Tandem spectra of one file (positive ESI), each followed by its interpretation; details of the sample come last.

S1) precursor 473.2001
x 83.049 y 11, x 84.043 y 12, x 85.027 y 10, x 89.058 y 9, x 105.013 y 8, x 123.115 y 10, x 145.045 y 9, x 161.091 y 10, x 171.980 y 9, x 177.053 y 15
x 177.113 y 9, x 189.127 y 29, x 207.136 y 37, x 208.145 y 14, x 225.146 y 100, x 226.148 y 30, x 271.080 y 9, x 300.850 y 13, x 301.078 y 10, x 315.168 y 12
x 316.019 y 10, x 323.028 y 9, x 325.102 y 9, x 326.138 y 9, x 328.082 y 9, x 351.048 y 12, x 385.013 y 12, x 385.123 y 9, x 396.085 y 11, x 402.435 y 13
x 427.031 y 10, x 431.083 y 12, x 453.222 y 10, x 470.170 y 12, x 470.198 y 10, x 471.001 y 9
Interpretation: Ion formula probably C22H33O11+. Much of the strong signal is not assigned to this ion. Eluted at 2.2 min.

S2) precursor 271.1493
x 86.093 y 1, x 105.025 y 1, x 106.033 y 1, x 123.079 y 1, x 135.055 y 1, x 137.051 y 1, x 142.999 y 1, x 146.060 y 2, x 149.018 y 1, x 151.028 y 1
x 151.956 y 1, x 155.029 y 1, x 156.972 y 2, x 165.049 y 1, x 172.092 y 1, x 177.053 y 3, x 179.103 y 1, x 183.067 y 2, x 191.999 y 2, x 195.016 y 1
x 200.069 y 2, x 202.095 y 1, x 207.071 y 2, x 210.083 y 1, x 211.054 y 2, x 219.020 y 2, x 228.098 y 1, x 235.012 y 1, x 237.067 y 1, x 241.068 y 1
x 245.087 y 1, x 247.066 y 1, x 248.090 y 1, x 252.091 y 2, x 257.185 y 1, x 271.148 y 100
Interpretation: Ion formula probably C12H24NaO5+. Another ion of the same compound would help confirm this. Eluted at 2.3 min.

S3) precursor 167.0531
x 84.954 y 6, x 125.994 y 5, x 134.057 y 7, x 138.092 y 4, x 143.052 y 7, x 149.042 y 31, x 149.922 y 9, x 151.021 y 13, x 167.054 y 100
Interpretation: Reads as siloxane background ion. This scan alone may not settle the call. Eluted at 2.4 min.

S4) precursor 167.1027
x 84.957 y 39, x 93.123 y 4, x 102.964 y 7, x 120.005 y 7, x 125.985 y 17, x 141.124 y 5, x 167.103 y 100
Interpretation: Ion formula probably C8H16NaO2+. This scan alone may not settle the call. Eluted at 2.1 min.

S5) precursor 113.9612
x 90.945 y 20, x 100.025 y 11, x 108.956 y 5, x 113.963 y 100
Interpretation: Reads as inorganic or metal-containing ion. Eluted at 2.2 min.

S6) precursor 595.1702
x 203.030 y 6, x 216.044 y 8, x 245.997 y 5, x 252.135 y 8, x 287.049 y 35, x 288.057 y 10, x 290.946 y 5 label C4H3O15+, x 291.036 y 7 label C10H11O10+, x 297.072 y 6, x 303.053 y 5 label C8H15O12+
x 325.061 y 6, x 326.130 y 6, x 327.094 y 5 label C11H19O11+, x 328.048 y 7, x 340.051 y 5, x 343.079 y 34 label C18H15O7+, x 344.087 y 16, x 346.044 y 6, x 367.085 y 19 label C13H19O12+, x 373.091 y 13 label C19H17O8+
x 391.090 y 5, x 409.079 y 9 label C18H17O11+, x 413.071 y 6 label C17H17O12+, x 427.104 y 12, x 434.960 y 7, x 463.121 y 27 label C22H23O11+, x 494.785 y 6, x 496.673 y 8, x 497.486 y 5, x 514.972 y 6
x 533.999 y 8, x 546.143 y 6, x 567.963 y 6, x 582.599 y 5, x 593.032 y 7, x 595.162 y 100 label C27H31O15+ precursor
Interpretation: Composition C27H31O15+; not identified further. This scan alone may not settle the call. Eluted at 2.5 min.

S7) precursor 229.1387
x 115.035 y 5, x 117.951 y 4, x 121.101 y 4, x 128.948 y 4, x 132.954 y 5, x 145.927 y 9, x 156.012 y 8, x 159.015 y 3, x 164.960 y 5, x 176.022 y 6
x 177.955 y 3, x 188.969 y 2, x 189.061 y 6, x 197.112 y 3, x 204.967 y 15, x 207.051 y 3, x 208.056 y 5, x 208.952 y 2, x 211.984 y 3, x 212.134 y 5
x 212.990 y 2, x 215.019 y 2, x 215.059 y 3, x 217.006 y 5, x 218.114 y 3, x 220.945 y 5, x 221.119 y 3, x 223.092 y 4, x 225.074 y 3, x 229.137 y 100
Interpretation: Precursor loses CH4O to 197.112. Eluted at 2.3 min.

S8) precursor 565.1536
x 150.030 y 9, x 235.084 y 14, x 239.070 y 18 label C15H11O3+, x 271.063 y 12, x 283.059 y 82 label C16H11O5+, x 284.064 y 33, x 295.092 y 12, x 296.063 y 11, x 305.081 y 9 label C19H13O4+, x 307.060 y 11 label C18H11O5+
x 309.072 y 19, x 313.064 y 69, x 314.074 y 13, x 318.140 y 10, x 322.856 y 10, x 323.090 y 30 label C19H15O5+, x 337.069 y 31 label C19H13O6+, x 338.073 y 18, x 339.072 y 8, x 349.061 y 30 label C9H17O14+
x 361.066 y 23, x 365.130 y 9, x 367.081 y 16 label C20H15O7+, x 367.128 y 11, x 379.080 y 28, x 380.146 y 14, x 397.089 y 31 label C21H17O8+, x 398.093 y 17, x 402.999 y 9, x 415.101 y 54 label C21H19O9+
x 416.112 y 19, x 433.110 y 100 label C21H21O10+, x 434.109 y 14, x 435.121 y 12, x 481.002 y 11, x 565.155 y 41 label C26H29O14+ precursor
Interpretation: Tentatively O=c1cc(-c2ccc(O)cc2)oc2c(C3OC(CO)C(O)C(O)C3OC3OC(CO)C(O)C3O)c(O)cc(O)c12 or a related isomer (C26H28O14, [M+H]+). Eluted at 2.3 min.
Structure candidates for C26H28O14 [M+H]+, most likely first: 0.10 Isovitexin 2''-O-arabinoside, O=c1cc(-c2ccc(O)cc2)oc2cc(O)c(C3OC(CO)C(O)C(O)C3OC3OCC(O)C(O)C3O)c(O)c12; 0.06 O=c1cc(-c2ccc(O)cc2)oc2c(C3OC(CO)C(O)C(O)C3OC3OCC(O)C(O)C3O)c(O)cc(O)c12; 0.04 O=c1cc(-c2ccc(O)cc2)oc2c(C3OC(CO)C(O)C(O)C3OC3OC(CO)C(O)C3O)c(O)cc(O)c12; 0.80 something else

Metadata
Sample origin: Citrus sinensis
Mass spectrometer: maXis 4G
Strain: Valencia orange
Extract: ethanol
Material: leaf
Dataset: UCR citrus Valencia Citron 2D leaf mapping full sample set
